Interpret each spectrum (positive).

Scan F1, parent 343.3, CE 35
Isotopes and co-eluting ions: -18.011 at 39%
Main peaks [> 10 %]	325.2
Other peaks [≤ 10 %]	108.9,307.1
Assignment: Best ion formula, uncertain: C20H39O2S+. This spectrum alone may not be enough to confirm it. Retention time: 97.6 min.

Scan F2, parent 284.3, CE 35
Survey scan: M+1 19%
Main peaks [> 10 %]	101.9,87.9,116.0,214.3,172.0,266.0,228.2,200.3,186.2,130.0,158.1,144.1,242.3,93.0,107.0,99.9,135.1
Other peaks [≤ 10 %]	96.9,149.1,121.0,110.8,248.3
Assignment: Best ion formula, uncertain: C18H38NO+. This spectrum alone may not be enough to confirm it. Retention time: 97.6 min.

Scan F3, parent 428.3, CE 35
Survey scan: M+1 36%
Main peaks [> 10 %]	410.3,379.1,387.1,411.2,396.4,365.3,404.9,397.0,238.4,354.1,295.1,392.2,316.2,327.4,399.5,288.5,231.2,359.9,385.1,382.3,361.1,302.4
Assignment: Best ion formula, uncertain: C24H46NO5+. This spectrum alone may not be enough to confirm it. Retention time: 97.7 min.

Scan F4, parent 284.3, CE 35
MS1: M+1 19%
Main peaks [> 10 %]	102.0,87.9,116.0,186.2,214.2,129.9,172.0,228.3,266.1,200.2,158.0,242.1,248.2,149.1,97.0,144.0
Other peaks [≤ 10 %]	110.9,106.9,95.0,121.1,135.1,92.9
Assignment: Best ion formula, uncertain: C18H38NO+. This spectrum alone may not be enough to confirm it. Retention time: 97.7 min.

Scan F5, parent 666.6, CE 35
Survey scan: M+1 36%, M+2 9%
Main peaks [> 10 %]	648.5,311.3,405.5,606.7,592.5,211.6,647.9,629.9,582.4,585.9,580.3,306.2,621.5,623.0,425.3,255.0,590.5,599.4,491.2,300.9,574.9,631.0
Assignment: Best ion formula, uncertain: C41H80NO5+. This spectrum alone may not be enough to confirm it. Retention time: 97.7 min.

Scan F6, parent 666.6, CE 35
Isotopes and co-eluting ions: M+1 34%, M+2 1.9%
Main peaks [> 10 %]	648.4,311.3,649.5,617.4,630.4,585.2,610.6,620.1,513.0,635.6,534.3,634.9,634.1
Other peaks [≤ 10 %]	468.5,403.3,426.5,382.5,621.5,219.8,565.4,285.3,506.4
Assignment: Best ion formula, uncertain: C41H80NO5+. This spectrum alone may not be enough to confirm it. Retention time: 97.8 min.

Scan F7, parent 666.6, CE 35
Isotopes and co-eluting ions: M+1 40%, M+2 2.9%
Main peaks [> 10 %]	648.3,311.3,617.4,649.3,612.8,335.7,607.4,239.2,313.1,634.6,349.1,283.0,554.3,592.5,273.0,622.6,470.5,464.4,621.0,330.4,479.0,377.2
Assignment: Best ion formula, uncertain: C41H80NO5+. This spectrum alone may not be enough to confirm it. Retention time: 97.8 min.

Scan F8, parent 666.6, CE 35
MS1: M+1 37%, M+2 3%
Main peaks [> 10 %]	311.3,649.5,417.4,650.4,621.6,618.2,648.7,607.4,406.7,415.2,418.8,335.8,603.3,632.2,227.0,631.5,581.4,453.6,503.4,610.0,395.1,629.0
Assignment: Best ion formula, uncertain: C41H80NO5+. This spectrum alone may not be enough to confirm it. Retention time: 97.9 min.

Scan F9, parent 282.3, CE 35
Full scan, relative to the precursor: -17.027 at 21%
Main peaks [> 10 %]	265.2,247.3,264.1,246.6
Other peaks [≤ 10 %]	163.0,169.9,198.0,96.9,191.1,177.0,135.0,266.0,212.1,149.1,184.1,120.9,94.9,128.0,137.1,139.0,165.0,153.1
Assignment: Best ion formula, uncertain: C18H36NO+. This spectrum alone may not be enough to confirm it. Retention time: 98.0 min.

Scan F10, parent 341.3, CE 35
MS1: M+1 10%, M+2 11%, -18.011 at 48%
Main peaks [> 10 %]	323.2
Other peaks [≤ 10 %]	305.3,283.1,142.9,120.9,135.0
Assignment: Best ion formula, uncertain: C23H33O2+. This spectrum alone may not be enough to confirm it. Retention time: 98.1 min.

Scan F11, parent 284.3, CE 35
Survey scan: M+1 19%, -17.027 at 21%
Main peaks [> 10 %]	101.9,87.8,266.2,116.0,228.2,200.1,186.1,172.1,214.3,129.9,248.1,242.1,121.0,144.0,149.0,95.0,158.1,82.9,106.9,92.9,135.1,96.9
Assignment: Best ion formula, uncertain: C18H38NO+. This spectrum alone may not be enough to confirm it. Retention time: 98.1 min.

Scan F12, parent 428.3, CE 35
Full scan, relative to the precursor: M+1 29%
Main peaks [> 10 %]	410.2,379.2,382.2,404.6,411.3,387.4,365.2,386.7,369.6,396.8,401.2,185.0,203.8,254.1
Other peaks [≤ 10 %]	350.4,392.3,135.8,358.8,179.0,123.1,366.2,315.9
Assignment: Best ion formula, uncertain: C24H46NO5+. This spectrum alone may not be enough to confirm it. Retention time: 98.1 min.

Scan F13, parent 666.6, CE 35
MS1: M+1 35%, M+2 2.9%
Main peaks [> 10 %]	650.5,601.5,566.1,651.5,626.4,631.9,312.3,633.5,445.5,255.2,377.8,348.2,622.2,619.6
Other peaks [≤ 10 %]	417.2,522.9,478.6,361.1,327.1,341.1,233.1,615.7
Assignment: Best ion formula, uncertain: C41H80NO5+. This spectrum alone may not be enough to confirm it. Retention time: 98.1 min.

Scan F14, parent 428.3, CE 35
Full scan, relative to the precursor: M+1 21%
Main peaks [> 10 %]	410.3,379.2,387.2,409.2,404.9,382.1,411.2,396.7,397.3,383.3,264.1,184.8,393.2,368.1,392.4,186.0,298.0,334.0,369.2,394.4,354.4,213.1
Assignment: Best ion formula, uncertain: C24H46NO5+. This spectrum alone may not be enough to confirm it. Retention time: 98.1 min.

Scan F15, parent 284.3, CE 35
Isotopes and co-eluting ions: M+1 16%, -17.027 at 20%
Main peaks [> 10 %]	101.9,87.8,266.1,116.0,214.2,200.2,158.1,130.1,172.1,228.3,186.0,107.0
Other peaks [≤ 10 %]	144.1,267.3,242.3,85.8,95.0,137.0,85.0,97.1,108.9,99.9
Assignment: Best ion formula, uncertain: C18H38NO+. This spectrum alone may not be enough to confirm it. Retention time: 98.1 min.

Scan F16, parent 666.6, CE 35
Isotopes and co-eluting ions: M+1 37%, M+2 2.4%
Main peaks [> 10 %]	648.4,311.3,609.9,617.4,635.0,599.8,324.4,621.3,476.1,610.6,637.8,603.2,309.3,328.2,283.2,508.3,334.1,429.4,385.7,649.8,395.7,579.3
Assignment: Best ion formula, uncertain: C41H80NO5+. This spectrum alone may not be enough to confirm it. Retention time: 98.2 min.

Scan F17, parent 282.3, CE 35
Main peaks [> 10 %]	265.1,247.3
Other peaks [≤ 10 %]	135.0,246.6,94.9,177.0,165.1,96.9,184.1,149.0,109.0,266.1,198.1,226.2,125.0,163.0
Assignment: Best ion formula, uncertain: C18H36NO+. This spectrum alone may not be enough to confirm it. The spectrum may be mixed. Retention time: 98.2 min.

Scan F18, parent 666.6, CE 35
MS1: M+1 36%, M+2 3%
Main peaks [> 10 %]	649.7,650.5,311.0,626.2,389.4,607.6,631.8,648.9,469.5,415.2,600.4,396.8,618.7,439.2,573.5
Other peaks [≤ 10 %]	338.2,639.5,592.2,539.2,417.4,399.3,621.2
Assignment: Best ion formula, uncertain: C41H80NO5+. This spectrum alone may not be enough to confirm it. Retention time: 98.4 min.

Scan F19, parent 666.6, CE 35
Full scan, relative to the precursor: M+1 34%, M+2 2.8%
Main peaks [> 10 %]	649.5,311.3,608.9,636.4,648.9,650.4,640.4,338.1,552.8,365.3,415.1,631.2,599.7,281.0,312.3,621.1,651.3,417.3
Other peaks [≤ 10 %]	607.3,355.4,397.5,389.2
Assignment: Best ion formula, uncertain: C41H80NO5+. This spectrum alone may not be enough to confirm it. Retention time: 98.4 min.

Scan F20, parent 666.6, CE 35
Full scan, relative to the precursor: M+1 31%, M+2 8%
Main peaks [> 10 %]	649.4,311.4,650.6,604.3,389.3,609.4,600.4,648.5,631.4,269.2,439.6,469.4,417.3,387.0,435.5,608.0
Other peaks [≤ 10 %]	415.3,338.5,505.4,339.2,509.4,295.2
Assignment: Best ion formula, uncertain: C41H80NO5+. This spectrum alone may not be enough to confirm it. Retention time: 98.4 min.

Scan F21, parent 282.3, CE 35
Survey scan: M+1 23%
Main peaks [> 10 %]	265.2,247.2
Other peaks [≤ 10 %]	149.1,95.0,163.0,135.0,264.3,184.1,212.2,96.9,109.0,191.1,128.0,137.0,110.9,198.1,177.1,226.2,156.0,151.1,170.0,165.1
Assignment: Best ion formula, uncertain: C18H36NO+. This spectrum alone may not be enough to confirm it. Retention time: 98.5 min.

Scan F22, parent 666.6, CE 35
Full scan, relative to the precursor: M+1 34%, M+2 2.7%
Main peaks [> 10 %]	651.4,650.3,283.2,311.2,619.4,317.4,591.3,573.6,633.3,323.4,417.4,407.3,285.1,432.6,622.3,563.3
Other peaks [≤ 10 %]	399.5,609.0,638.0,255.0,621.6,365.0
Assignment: Best ion formula, uncertain: C41H80NO5+. This spectrum alone may not be enough to confirm it. Retention time: 98.6 min.

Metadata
MS platform: LTQ-FT (Thermo Fisher Scientific)
Sample metadata: a blank or control run
Dataset: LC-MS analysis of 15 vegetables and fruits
